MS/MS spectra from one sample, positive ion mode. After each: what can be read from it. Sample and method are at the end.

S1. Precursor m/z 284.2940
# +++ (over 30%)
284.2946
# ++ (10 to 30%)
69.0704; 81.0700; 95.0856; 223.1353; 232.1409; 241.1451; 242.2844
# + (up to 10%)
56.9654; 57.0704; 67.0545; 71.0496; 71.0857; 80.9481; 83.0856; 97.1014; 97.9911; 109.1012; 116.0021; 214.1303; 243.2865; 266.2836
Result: Ion C18H38NO+, likely [M+H]+ of C18H37NO; structure open. RT 401 s.
Peaks:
- 284.2946 = C18H38NO+ precursor
- 266.2836 = C18H36N+ (H2O lost)
- 242.2844 = C16H36N+ (C2H2O lost)
- 109.1012 = C8H13+
- 97.1014 = C7H13+
- 95.0856 = C7H11+
- 83.0856 = C6H11+
- 81.0700 = C6H9+
- 71.0857 = C5H11+
- 71.0496 = C4H7O+
- 69.0704 = C5H9+
- 67.0545 = C5H7+
- 57.0704 = C4H9+

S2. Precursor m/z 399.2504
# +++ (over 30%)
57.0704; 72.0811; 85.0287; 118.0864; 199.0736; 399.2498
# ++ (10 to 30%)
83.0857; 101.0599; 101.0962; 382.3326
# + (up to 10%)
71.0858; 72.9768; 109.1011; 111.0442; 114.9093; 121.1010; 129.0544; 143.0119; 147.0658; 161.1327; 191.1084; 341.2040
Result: Ion formula C18H40O7P+; adduct and structure open. A better scan would help confirm this. RT 407 s.

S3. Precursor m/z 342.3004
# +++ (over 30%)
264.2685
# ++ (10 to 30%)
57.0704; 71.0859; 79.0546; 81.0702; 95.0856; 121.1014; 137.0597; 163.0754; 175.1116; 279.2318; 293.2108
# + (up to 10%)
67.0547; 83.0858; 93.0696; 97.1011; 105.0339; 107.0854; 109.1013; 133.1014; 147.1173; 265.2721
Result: Ion C20H40NO3+, likely [M+H]+ of C20H39NO3; structure open. RT 408 s.
Peaks:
- 279.2318 = C18H31O2+ (C2H9NO lost)
- 264.2685 = C18H34N+ (C2H6O3 lost)
- 175.1116 = C12H15O+
- 147.1173 = C11H15+
- 137.0597 = C8H9O2+
- 133.1014 = C10H13+
- 121.1014 = C9H13+
- 109.1013 = C8H13+
- 107.0854 = C8H11+
- 105.0339 = C7H5O+
- 97.1011 = C7H13+
- 95.0856 = C7H11+
- 93.0696 = C7H9+
- 83.0858 = C6H11+
- 81.0702 = C6H9+
- 79.0546 = C6H7+
- 71.0859 = C5H11+
- 67.0547 = C5H7+
- 57.0704 = C4H9+
